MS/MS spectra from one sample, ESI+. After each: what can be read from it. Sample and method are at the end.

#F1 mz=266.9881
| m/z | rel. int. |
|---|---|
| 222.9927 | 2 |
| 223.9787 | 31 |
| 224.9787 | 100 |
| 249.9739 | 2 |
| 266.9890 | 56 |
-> Likely inorganic or metal-containing ion. Retention 81.3 min.

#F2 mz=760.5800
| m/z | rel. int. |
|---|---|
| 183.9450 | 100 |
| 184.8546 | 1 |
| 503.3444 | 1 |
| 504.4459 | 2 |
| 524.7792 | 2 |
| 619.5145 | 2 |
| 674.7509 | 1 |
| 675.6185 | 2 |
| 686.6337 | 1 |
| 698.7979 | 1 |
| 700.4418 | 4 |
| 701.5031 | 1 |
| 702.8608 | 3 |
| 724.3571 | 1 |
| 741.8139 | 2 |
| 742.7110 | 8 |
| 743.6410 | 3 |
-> Ion formula probably C42H83NO8P+. This scan alone may not settle the call. Some main peaks are unassigned, so the spectrum may be mixed. Retention 81.5 min.

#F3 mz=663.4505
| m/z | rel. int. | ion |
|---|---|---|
| 439.2027 | 13 | C26H32O4P+ |
| 495.2651 | 100 | C30H40O4P+ |
| 551.3274 | 74 | C34H48O4P+ |
| 607.3897 | 20 | C38H56O4P+ |
| 663.4545 | 2 | C42H64O4P+ (precursor) |
-> Tentatively Tris(2,4-di-tert-butylphenyl)phosphate, CC(C)(C)c1ccc(OP(=O)(Oc2ccc(C(C)(C)C)cc2C(C)(C)C)Oc2ccc(C(C)(C)C)cc2C(C)(C)C)c(C(C)(C)C)c1 (C42H63O4P, [M+H]+). Class: Organic phosphoric acids and derivatives. Retention 80.9 min.
Possible structures for C42H63O4P [M+H]+ (probability): Tris(2,4-di-tert-butylphenyl)phosphate, CC(C)(C)c1ccc(OP(=O)(Oc2ccc(C(C)(C)C)cc2C(C)(C)C)Oc2ccc(C(C)(C)C)cc2C(C)(C)C)c(C(C)(C)C)c1: 0.54; tris(3,5-ditert-butylphenyl) phosphate, CC(C)(C)c1cc(OP(=O)(Oc2cc(C(C)(C)C)cc(C(C)(C)C)c2)Oc2cc(C(C)(C)C)cc(C(C)(C)C)c2)cc(C(C)(C)C)c1: 0.04; none of these: 0.42

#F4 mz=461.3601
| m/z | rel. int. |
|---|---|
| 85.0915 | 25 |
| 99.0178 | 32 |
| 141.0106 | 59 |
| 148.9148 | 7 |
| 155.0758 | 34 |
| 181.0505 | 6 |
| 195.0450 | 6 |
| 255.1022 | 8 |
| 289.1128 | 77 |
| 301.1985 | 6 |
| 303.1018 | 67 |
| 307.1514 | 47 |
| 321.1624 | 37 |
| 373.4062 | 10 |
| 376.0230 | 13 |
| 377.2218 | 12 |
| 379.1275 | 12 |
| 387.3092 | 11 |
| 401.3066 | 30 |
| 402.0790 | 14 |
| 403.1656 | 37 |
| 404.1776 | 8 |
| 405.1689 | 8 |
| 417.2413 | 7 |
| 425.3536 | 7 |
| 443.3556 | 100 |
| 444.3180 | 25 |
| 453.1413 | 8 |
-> Ion formula probably C29H49O4+. Some main peaks are unassigned, so the spectrum may be mixed. Retention 81.0 min.

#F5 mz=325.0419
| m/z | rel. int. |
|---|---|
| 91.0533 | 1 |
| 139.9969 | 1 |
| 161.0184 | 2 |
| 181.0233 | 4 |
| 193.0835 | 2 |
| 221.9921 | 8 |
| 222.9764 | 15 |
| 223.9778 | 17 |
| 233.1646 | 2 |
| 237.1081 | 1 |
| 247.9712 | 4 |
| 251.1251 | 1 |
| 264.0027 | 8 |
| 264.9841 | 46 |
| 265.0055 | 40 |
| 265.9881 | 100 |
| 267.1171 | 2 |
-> Likely calcium adduct ion: CaC16H15NO2S+. Retention 81.5 min.

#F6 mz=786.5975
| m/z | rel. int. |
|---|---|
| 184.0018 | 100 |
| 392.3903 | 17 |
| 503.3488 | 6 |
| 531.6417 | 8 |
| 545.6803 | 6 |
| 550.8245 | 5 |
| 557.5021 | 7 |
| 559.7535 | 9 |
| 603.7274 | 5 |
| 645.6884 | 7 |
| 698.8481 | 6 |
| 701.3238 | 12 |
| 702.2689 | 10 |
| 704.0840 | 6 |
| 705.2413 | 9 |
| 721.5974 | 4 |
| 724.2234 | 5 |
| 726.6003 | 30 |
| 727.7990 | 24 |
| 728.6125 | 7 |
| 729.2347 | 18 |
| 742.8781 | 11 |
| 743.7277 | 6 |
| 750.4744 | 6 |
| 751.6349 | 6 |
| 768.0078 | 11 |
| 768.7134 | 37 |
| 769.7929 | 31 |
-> Ion formula probably C44H85NO8P+. Retention 81.3 min.

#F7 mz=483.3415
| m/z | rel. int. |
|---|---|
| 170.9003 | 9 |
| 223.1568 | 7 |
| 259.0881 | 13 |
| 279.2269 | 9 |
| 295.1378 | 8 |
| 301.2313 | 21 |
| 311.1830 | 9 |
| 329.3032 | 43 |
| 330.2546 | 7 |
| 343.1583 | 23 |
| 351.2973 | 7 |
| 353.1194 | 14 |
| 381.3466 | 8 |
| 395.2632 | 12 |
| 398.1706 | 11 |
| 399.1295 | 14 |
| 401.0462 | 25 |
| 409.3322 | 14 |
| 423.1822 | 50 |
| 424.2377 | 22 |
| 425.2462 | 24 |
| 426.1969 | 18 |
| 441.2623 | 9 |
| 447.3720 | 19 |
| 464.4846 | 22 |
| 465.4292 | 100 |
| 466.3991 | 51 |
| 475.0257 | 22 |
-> Ion formula probably C29H48NaO4+. Another ion of the same compound would help confirm this. Retention 80.9 min.

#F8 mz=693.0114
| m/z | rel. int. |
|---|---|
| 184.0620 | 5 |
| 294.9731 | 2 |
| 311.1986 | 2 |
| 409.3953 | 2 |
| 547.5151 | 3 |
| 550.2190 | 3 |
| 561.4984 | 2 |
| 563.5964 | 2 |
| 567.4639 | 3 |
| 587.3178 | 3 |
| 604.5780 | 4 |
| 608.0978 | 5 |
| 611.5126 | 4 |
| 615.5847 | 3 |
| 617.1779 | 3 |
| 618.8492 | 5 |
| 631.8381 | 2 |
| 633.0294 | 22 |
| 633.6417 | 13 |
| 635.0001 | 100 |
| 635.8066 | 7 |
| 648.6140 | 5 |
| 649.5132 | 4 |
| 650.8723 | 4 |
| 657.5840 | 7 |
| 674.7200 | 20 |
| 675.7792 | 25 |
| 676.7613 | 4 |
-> Likely inorganic or metal-containing ion. This scan alone may not settle the call. Retention 80.8 min.

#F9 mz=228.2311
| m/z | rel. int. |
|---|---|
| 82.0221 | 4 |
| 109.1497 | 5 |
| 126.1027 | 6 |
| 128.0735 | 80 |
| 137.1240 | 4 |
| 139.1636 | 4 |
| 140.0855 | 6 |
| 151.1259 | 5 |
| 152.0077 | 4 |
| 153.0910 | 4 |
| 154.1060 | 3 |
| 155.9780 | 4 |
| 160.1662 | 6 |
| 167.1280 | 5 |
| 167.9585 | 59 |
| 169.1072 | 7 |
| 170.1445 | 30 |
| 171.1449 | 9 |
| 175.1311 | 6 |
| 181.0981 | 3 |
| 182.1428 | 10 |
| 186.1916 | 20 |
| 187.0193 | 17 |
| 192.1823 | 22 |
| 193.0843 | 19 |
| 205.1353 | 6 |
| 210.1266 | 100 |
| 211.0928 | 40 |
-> Ion formula probably C14H30NO+. Some main peaks are unassigned, so the spectrum may be mixed. Retention 81.6 min.

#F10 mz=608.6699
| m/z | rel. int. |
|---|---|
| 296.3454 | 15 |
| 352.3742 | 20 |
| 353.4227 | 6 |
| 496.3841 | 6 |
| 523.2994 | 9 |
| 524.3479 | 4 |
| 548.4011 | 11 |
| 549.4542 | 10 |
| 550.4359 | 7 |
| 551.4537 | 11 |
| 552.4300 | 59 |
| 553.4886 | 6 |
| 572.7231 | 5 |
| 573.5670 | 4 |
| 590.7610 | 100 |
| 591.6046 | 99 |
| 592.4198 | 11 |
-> Likely inorganic or metal-containing ion. Retention 81.0 min.

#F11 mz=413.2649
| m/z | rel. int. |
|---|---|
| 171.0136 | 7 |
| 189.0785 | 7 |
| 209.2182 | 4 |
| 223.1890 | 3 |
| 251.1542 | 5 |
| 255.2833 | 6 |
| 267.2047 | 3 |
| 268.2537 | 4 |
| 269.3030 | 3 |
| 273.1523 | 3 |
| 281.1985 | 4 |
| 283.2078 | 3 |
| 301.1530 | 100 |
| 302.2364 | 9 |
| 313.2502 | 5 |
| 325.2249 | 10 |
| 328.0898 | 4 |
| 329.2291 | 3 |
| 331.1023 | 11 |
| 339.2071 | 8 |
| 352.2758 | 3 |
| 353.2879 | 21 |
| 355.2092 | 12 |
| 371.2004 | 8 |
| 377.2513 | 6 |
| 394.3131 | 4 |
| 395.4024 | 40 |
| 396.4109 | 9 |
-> Ion formula probably C24H38NaO4+. This scan alone may not settle the call. Retention 81.5 min.

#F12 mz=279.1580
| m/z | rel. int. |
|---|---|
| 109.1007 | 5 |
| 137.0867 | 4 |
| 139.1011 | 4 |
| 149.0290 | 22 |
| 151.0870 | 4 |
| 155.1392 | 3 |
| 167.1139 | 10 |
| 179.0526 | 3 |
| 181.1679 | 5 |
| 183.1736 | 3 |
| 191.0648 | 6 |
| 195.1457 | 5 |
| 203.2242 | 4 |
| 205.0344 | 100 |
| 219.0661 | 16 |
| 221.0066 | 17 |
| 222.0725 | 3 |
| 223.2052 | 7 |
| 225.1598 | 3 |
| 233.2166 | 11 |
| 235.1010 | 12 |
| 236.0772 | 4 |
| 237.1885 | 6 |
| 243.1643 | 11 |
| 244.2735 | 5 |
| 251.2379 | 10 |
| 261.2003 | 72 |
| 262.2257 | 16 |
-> Composition C16H23O4+; not identified further. This scan alone may not settle the call. Some main peaks are unassigned, so the spectrum may be mixed. Retention 81.7 min.

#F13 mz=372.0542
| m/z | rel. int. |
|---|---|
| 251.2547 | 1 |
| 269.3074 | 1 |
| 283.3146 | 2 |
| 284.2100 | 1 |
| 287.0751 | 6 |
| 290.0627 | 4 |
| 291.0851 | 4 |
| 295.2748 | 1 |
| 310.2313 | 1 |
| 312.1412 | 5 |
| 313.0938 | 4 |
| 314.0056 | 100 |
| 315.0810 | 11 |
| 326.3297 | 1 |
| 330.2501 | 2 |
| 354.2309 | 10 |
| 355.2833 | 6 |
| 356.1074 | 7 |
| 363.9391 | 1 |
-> Likely inorganic or metal-containing ion. This scan alone may not settle the call. Retention 81.7 min.

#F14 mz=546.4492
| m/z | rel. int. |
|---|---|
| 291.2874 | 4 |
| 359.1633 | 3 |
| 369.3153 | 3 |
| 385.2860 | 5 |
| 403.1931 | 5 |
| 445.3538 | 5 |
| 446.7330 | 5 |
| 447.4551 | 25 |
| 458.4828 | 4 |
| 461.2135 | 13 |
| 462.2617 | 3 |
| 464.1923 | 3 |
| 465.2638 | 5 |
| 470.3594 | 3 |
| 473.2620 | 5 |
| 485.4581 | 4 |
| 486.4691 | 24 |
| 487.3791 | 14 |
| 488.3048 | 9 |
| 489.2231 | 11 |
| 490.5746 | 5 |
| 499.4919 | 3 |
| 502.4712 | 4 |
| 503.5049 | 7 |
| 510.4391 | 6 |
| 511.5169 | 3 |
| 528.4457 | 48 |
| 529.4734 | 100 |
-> Ion formula probably C34H60NO4+. Retention 81.1 min.

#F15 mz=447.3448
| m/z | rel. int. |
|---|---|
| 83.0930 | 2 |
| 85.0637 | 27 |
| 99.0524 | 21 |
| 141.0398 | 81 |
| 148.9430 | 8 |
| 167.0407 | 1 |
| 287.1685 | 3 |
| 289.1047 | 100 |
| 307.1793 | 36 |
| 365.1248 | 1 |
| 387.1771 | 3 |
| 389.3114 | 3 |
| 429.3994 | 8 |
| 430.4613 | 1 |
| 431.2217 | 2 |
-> Ion formula probably C28H47O4+. This scan alone may not settle the call. Some main peaks are unassigned, so the spectrum may be mixed. Retention 80.9 min.

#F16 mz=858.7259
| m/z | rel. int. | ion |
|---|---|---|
| 183.9638 | 100 | C2H3NO7P+ |
| 478.4030 | 3 |  |
| 571.5038 | 3 |  |
| 573.7429 | 5 |  |
| 575.0635 | 4 |  |
| 601.6541 | 3 |  |
| 602.4044 | 4 |  |
| 603.4149 | 2 |  |
| 673.7034 | 4 |  |
| 701.0491 | 3 |  |
| 712.8546 | 3 |  |
| 717.8761 | 5 |  |
| 743.4448 | 2 |  |
| 771.6000 | 5 |  |
| 773.0490 | 6 |  |
| 773.7133 | 6 | C47H98O5P+ |
| 774.3542 | 6 |  |
| 776.3840 | 4 |  |
| 777.5215 | 4 |  |
| 795.6484 | 4 |  |
| 798.4310 | 9 |  |
| 799.5217 | 14 |  |
| 800.4987 | 13 |  |
| 801.3137 | 4 |  |
| 823.8464 | 4 |  |
| 828.8787 | 4 |  |
| 840.7570 | 25 |  |
| 841.7070 | 13 | C50H98O7P+ |
-> Tentatively the lipid PC O-42:1 (C50H100NO7P, [M+H]+). Another ion of the same compound would help confirm this. Retention 81.2 min.

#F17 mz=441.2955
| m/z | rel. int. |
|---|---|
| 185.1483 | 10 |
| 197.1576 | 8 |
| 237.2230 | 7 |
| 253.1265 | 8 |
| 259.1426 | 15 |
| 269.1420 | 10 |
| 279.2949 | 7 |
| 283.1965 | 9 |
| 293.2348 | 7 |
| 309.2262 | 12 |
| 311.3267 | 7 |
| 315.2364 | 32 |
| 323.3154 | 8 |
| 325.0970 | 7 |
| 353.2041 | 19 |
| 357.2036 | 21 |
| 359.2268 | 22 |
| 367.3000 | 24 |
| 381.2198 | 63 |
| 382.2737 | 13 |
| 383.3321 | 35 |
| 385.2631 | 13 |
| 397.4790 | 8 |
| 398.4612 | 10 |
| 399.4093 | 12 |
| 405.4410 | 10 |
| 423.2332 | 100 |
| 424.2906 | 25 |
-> Ion formula probably C26H42NaO4+. Another ion of the same compound would help confirm this. Retention 81.1 min.

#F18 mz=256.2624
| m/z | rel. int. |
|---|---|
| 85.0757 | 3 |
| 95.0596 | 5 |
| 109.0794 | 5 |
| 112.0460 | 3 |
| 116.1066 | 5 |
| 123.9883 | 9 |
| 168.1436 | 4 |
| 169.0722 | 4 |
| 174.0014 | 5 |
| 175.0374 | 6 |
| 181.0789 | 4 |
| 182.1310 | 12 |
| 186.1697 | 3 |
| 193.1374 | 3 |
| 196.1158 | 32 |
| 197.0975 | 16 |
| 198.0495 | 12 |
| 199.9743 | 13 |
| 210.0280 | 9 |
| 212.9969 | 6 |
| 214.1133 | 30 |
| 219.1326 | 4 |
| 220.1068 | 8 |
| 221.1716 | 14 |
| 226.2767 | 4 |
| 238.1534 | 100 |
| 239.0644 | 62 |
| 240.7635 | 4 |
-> Ion formula probably C16H34NO+. This scan alone may not settle the call. Some main peaks are unassigned, so the spectrum may be mixed. Retention 81.0 min.

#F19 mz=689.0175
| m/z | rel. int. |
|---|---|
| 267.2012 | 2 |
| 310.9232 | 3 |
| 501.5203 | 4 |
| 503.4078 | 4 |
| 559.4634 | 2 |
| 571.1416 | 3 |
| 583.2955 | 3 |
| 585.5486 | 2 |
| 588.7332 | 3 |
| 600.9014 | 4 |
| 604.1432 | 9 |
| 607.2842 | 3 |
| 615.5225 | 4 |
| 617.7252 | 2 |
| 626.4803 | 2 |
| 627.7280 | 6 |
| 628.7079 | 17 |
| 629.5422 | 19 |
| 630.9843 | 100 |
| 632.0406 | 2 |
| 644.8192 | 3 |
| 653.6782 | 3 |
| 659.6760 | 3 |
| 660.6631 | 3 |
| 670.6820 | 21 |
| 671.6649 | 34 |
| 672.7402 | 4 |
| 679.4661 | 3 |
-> Likely inorganic or metal-containing ion. Retention 81.1 min.

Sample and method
Organism or sample type: Homo sapiens
Instrument: LTQ Orbitrap Velos
Time: 7 hours
Material: Calu-3 2B4 cells
Method: lipidomics, positive mode
Treatment: icMERS-CoV infection
Title: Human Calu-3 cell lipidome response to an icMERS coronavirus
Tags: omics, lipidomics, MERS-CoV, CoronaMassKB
